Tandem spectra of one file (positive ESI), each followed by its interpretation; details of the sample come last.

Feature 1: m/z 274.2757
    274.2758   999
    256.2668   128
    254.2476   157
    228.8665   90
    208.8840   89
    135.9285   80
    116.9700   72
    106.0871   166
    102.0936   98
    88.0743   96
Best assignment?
Composition C16H36NO2+; not identified further. Elutes at 13.2 min.

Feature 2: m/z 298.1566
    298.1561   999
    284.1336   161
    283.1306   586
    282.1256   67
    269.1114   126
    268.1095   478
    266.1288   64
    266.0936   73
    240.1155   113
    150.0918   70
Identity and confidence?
[M+H]+ of C17H19N3O2; best candidate, uncertain: COc1ccc2nc(Cc3ncc(C)c(OC)c3C)[nH]c2c1. Estimated probability 0.52. Elutes at 3.9 min.
Candidates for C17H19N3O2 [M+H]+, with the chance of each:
COc1ccc2nc(Cc3ncc(C)c(OC)c3C)[nH]c2c1, p=0.52
C=C1C(C)=C(OC)C(C)=CN1c1nc2ccc(OC)cc2[nH]1, p=0.16
COc1ccc2c(c1)=NC(C)(c1ncc(C)c(OC)c1C)N=2, p=0.04
not listed, p=0.28

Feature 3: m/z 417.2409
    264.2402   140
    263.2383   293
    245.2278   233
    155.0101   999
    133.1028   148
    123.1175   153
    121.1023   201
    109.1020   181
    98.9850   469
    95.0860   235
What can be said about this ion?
Small ions: 133.1028 C10H13+, 123.1175 C9H15+, 121.1023 C9H13+, 109.1020 C8H13+, 95.0860 C7H11+. Elutes at 7.5 min.

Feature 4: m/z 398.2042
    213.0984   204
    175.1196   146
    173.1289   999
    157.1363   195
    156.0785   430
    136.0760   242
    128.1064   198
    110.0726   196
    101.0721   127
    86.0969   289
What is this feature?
Best ion formula, uncertain: C17H28N5O6+. The call may need more than this one scan. Estimated probability 0.72. Elutes at 3.0 min.

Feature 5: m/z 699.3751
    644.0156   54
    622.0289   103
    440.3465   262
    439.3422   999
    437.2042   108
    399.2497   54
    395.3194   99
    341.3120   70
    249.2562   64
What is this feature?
Formula candidates: C37H56NaO11+ (score 0.15, explains 76%). Elutes at 7.9 min.

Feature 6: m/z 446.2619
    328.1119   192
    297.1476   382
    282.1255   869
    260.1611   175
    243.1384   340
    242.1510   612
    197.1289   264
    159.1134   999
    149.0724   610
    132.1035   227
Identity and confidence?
C19H36N5O7+; most likely C19H35N5O7 as [M+H]+. No structure assigned. Class: Carboxylic acids and derivatives. This scan alone may not settle the call. Estimated probability 0.92. Elutes at 3.4 min.
Candidates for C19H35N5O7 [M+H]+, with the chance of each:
CC(C)CC(NC(=O)C(CCC(N)=O)NC(=O)C(NC(=O)C(N)CO)C(C)C)C(=O)O (in silico), p=0.10
not listed, p=0.90

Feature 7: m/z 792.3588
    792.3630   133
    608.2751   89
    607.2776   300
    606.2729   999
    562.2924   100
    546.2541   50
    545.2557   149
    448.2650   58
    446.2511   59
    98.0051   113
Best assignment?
[M+H]+ of C40H53N7O6S2; best candidate, uncertain: CN(Cc1csc(C(C)(C)O)n1)C(=O)NC(CCN1CCOCC1)C(=O)NC(CCC(Cc1ccccc1)NC(=O)OCc1cncs1)Cc1ccccc1. Class: Carboxylic acids and derivatives. Estimated probability 0.58. Elutes at 5.3 min.
Candidates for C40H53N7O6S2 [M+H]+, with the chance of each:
CN(Cc1csc(C(C)(C)O)n1)C(=O)NC(CCN1CCOCC1)C(=O)NC(CCC(Cc1ccccc1)NC(=O)OCc1cncs1)Cc1ccccc1, p=0.58
CC(CO)c1nc(CN(C)C(=O)NC(CCN2CCOCC2)C(=O)NC(CCC(Cc2ccccc2)NC(=O)OCc2cncs2)Cc2ccccc2)cs1 (in silico), p=0.04
not listed, p=0.38

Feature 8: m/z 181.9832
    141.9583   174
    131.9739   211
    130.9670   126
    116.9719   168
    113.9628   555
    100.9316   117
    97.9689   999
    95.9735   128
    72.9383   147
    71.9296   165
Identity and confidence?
Reads as inorganic or metal-containing ion. Estimated probability 0.80. Elutes at 13.5 min.

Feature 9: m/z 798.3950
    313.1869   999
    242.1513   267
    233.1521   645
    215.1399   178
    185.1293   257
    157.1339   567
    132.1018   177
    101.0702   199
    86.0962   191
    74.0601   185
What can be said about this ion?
Small ions: 101.0702 C4H9N2O+, 86.0962 C5H12N+, 74.0601 C3H8NO+. Possible markers: 86.0962 (leucine or isoleucine immonium). Elutes at 4.3 min.

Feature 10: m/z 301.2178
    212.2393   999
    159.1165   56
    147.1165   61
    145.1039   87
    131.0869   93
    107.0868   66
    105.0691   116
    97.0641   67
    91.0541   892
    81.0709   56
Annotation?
Composition C20H29O2+; not identified further. Estimated probability 1.00. Elutes at 6.9 min.

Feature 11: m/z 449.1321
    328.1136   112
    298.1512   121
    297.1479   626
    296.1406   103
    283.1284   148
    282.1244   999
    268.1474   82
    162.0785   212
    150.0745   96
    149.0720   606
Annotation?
Best ion formula, uncertain: C20H25N4O4S2+. Estimated probability 0.57. Elutes at 3.4 min.

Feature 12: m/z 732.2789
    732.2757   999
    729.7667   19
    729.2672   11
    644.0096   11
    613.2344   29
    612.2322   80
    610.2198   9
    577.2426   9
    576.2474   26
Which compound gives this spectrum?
Formula candidates: C38H42N3O12+ (score 0.16, explains 70%). Elutes at 4.9 min.

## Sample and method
Source: Homo sapiens
MS platform: maXis
Study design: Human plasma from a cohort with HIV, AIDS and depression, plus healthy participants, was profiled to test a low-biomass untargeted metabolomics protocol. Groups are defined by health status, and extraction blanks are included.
Sample: clinical group: AIDS; extract: ethanol-water (9:1); material: blood plasma; method: C18 reverse phase, positive ESI, Bruker maXis Impact HD
Dataset: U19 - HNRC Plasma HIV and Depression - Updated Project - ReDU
Keywords: HNRC, Plasma, HIV, Depression
